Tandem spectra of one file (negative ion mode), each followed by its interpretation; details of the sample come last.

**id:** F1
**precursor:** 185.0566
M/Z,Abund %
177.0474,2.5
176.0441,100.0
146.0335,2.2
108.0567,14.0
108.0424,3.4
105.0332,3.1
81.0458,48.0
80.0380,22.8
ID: Likely formula C7H10N2O4 ([M-H]-, ion C7H9N2O4-). Some main peaks are unassigned, so the spectrum may be mixed.

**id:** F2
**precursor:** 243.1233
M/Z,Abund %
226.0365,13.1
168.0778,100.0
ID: Best ion formula, uncertain: C12H19O5-.

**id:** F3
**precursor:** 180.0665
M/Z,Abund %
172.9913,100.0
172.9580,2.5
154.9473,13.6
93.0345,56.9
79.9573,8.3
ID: Likely formula C9H11NO3 ([M-H]-, ion C9H10NO3-). Some main peaks are unassigned, so the spectrum may be mixed.

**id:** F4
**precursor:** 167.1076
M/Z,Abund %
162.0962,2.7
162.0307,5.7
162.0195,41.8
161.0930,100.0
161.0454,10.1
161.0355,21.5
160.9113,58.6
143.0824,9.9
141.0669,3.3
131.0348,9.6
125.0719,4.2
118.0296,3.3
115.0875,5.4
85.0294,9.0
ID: Likely formula C10H16O2 ([M-H]-, ion C10H15O2-). Some main peaks are unassigned, so the spectrum may be mixed.

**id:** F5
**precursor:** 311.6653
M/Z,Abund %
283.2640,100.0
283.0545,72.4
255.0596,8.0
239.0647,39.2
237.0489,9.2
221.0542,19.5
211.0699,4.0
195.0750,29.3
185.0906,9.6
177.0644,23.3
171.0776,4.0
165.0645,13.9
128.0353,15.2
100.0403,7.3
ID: Small ions: 100.0403 C4H6NO2-.

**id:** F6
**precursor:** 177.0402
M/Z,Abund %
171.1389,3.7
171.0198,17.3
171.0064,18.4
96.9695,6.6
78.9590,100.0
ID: Best ion formula, uncertain: C6H9O6-. Some main peaks are unassigned, so the spectrum may be mixed.

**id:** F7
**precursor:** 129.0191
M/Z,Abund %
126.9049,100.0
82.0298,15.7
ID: Best ion formula, uncertain: C5H5O4-. Some main peaks are unassigned, so the spectrum may be mixed.

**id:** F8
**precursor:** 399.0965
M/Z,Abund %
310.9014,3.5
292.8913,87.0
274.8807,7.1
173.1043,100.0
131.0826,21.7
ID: Small ions: 173.1043 C6H13N4O2-, 131.0826 C5H11N2O2-.

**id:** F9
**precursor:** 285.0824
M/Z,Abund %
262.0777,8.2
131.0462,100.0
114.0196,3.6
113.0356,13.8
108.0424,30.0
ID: Likely formula C10H14N4O6 ([M-H]-, ion C10H13N4O6-). Confidence 0.71.
Peak formulas, by exact mass: 131.0462 C4H7N2O3- (C6H6N2O3 lost) | 113.0356 C4H5N2O2- (C6H8N2O4 lost)

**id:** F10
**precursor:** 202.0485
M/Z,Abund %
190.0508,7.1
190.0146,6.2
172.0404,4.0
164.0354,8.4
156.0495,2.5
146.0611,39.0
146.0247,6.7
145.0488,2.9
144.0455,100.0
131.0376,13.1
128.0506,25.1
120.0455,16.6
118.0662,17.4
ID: Likely formula C9H11NO3 ([M+Na-2H]-, ion C9H9NNaO3-). Another ion of the same compound would help confirm this. Confidence 0.82.
Peak formulas, by exact mass: 164.0354 C8H6NO3- (CH3Na lost) | 144.0455 C9H6NO- (H3NaO2 lost) | 131.0376 C8H5NO-• | 128.0506 C9H6N- (H3NaO3 lost) | 120.0455 C7H6NO- (C2H3NaO2 lost) | 118.0662 C8H8N- (CHNaO3 lost)

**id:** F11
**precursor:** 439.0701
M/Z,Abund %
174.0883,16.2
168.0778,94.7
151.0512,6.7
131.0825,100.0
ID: Small ions: 174.0883 C6H12N3O3-, 168.0778 C7H10N3O2-, 131.0825 C5H11N2O2-.

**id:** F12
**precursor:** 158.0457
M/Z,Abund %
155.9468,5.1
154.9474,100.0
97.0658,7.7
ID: Best ion formula, uncertain: C6H8NO4-. Some main peaks are unassigned, so the spectrum may be mixed.

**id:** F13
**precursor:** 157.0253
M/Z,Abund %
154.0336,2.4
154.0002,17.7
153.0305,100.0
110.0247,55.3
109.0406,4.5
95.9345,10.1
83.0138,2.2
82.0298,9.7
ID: Best ion formula, uncertain: C5H5N2O4-. Some main peaks are unassigned, so the spectrum may be mixed.

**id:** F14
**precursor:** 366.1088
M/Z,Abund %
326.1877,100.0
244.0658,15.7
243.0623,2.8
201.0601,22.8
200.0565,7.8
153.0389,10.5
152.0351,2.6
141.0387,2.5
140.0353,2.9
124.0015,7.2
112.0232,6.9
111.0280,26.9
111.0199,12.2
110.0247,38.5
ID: Small ions: 111.0199 C4H3N2O2-, 110.0247 C5H4NO2-.

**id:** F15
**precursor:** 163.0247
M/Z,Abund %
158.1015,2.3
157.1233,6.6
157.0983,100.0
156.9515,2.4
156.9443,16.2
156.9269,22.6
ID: Best ion formula, uncertain: C5H7O6-. Some main peaks are unassigned, so the spectrum may be mixed.

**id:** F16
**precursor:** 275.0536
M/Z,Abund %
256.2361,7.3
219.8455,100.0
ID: Reads as inorganic or metal-containing ion. Confidence 0.65.

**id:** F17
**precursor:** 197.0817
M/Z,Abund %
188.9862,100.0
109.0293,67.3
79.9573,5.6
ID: Ion formula C10H13O4-; adduct and structure open. Some main peaks are unassigned, so the spectrum may be mixed.

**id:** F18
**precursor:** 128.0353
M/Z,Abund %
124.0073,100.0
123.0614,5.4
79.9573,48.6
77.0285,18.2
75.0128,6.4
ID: Best ion formula, uncertain: C5H6NO3-. Some main peaks are unassigned, so the spectrum may be mixed.

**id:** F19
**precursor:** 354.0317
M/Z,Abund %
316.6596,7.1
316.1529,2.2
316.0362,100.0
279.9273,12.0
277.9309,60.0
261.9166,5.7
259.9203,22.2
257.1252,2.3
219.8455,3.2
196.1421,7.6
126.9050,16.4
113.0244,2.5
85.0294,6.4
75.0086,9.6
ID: Small ions: 85.0294 C4H5O2-, 75.0086 C2H3O3-.

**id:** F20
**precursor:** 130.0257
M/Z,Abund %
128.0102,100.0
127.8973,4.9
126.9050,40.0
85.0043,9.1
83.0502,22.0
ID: Best ion formula, uncertain: C3H4N3O3-.

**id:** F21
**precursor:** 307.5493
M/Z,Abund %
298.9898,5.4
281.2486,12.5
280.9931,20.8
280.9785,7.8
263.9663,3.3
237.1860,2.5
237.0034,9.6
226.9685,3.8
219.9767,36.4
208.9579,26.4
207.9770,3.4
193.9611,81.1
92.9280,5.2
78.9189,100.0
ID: Reads as inorganic or metal-containing ion. Confidence 0.65.

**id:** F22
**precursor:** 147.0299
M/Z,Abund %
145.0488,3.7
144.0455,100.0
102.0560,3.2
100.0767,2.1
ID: Best ion formula, uncertain: C5H7O5-. Some main peaks are unassigned, so the spectrum may be mixed.

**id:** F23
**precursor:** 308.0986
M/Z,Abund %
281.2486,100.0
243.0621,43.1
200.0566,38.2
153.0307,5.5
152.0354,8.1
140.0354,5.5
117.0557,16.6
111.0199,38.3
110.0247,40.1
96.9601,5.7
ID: Small ions: 153.0307 C6H5N2O3-, 140.0354 C6H6NO3-, 117.0557 C5H9O3-, 111.0199 C4H3N2O2-, 110.0247 C5H4NO2-.

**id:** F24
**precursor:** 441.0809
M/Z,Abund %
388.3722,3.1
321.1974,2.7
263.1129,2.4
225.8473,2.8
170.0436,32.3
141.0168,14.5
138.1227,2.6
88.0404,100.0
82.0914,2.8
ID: Small ions: 88.0404 C3H6NO2-. Candidate ion formulas, none certain: C18H21N2O7S2- (score 0.09, explains 72%).

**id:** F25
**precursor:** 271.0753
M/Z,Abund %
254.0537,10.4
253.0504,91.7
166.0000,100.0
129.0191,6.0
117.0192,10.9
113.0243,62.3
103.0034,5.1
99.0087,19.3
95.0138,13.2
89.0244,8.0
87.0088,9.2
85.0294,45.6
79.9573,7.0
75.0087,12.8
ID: Small ions: 113.0243 C5H5O3-, 103.0034 C3H3O4-, 99.0087 C4H3O3-, 95.0138 C5H3O2-, 89.0244 C3H5O3-, 87.0088 C3H3O3-, 85.0294 C4H5O2-, 75.0087 C2H3O3-.

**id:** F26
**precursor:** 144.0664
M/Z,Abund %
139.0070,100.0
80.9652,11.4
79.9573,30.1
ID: Ion formula C6H10NO3-; adduct and structure open. Some main peaks are unassigned, so the spectrum may be mixed.

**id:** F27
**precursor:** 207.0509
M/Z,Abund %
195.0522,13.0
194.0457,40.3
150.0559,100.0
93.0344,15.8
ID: Best ion formula, uncertain: C7H11O7-. Some main peaks are unassigned, so the spectrum may be mixed.

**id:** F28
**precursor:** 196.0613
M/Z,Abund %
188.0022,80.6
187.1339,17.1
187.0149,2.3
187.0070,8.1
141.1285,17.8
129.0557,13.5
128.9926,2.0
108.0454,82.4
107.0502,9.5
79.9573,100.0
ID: Likely formula C9H11NO4 ([M-H]-, ion C9H10NO4-). Some main peaks are unassigned, so the spectrum may be mixed.

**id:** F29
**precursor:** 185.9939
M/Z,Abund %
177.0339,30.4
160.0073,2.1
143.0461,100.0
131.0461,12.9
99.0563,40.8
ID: Unknown.
